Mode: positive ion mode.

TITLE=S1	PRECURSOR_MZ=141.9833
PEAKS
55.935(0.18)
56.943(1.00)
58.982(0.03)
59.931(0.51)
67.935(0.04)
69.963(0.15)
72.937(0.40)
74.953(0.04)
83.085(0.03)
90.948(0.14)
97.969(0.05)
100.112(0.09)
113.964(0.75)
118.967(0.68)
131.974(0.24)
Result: Likely inorganic or metal-containing ion. Estimated probability 0.80.

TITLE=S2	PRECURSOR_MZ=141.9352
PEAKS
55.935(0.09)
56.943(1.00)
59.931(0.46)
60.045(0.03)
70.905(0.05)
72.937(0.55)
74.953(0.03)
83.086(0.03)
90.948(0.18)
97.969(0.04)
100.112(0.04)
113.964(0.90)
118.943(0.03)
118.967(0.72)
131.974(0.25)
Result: Likely inorganic or metal-containing ion. Estimated probability 0.65.

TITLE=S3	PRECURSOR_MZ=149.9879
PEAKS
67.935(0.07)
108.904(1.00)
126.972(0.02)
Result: Likely inorganic or metal-containing ion. Estimated probability 0.65.

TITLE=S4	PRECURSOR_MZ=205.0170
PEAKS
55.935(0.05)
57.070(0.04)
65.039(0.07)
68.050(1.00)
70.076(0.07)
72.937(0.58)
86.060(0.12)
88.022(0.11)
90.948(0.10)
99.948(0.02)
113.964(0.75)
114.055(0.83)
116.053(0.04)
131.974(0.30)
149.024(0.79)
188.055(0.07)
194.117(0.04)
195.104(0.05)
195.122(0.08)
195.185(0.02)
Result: By mass alone: 65.039 C5H5+.

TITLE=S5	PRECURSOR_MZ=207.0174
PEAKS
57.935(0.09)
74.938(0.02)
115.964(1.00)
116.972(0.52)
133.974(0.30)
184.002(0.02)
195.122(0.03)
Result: Likely inorganic or metal-containing ion. Estimated probability 0.80.

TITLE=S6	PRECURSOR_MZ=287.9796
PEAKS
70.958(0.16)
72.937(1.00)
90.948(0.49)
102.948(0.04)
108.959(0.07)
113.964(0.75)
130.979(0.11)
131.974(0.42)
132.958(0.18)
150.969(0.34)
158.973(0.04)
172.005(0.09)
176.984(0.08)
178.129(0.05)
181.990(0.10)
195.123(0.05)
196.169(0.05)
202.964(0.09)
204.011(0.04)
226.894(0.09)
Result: Likely inorganic or metal-containing ion. Estimated probability 0.80.

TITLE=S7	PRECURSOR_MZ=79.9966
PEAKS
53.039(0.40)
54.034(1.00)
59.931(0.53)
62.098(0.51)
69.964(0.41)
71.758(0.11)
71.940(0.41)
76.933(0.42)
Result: Likely inorganic or metal-containing ion. Estimated probability 0.65.

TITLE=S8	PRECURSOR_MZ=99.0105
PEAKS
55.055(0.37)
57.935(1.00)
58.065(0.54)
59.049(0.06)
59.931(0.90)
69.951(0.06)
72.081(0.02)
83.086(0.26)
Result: Not annotated.

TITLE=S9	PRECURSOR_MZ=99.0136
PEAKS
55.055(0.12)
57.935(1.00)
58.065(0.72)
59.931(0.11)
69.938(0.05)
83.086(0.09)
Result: Unknown.

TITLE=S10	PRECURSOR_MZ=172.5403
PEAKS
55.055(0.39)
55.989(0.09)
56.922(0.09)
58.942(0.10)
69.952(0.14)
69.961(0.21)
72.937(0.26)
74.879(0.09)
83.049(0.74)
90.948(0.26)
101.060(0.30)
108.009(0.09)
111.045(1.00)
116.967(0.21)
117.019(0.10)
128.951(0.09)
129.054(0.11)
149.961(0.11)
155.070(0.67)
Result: Not annotated.

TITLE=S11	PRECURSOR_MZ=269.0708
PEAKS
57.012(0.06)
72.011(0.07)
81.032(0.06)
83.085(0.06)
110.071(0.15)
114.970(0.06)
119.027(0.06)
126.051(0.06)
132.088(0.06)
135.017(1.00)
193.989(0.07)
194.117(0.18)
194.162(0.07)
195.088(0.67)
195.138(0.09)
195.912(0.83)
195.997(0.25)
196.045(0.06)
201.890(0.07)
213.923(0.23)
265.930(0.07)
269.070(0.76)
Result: By mass alone: 110.071 C5H8N3+.

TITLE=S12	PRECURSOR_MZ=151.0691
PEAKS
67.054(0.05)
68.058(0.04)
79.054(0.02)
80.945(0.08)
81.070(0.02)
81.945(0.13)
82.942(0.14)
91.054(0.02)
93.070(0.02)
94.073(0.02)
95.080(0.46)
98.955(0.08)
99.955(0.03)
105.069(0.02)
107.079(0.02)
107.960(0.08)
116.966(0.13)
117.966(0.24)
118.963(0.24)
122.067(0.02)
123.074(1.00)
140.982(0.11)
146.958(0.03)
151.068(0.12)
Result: Precursor loses CO to 123.074.

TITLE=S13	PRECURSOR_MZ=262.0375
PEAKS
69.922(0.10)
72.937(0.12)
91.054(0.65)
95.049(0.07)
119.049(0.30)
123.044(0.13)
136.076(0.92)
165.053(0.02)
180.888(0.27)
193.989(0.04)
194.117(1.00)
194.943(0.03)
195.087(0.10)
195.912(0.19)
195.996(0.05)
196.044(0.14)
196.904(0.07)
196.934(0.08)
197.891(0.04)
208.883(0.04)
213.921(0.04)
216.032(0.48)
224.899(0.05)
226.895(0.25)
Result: Ion C9H12NO6S+, likely [M+H]+ of C9H11NO6S; structure open. Likely class: Carboxylic acids and derivatives. Estimated probability 0.99.
Peak formulas, by exact mass: m/z 91.054 C7H7+ | m/z 95.049 C6H7O+ | m/z 119.049 C8H7O+ | m/z 123.044 C7H7O2+ | m/z 136.076 C8H10NO+ | m/z 216.032 C8H10NO4S+ (CH2O2 lost)
Candidates for C9H11NO6S [M+H]+, with the chance of each: tyrosine O-sulfate, NC(Cc1ccc(OS(=O)(=O)O)cc1)C(=O)O (0.49) | N-sulfotyrosine, O=C(O)C(Cc1ccc(O)cc1)NS(=O)(=O)O (0.03) | other (0.48)

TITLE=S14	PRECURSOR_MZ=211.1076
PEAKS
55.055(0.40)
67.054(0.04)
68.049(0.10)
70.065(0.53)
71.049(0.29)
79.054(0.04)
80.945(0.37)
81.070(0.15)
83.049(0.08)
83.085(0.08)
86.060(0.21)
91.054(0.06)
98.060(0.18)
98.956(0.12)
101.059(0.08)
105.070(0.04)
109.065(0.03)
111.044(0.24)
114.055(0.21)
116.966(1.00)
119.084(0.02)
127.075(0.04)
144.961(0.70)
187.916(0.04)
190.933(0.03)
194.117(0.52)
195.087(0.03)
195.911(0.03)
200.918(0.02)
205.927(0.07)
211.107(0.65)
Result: Tentative composition C10H15N2O3+.

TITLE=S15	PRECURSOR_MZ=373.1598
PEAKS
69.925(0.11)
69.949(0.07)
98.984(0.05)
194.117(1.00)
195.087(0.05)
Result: Candidate ion formulas, none certain: C16H25N2O8+ (41% of fragment height).

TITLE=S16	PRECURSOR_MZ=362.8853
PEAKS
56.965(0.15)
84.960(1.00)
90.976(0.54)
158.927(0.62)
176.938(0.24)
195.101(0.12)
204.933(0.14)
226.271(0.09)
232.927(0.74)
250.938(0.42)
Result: Likely inorganic or metal-containing ion. Estimated probability 0.80.
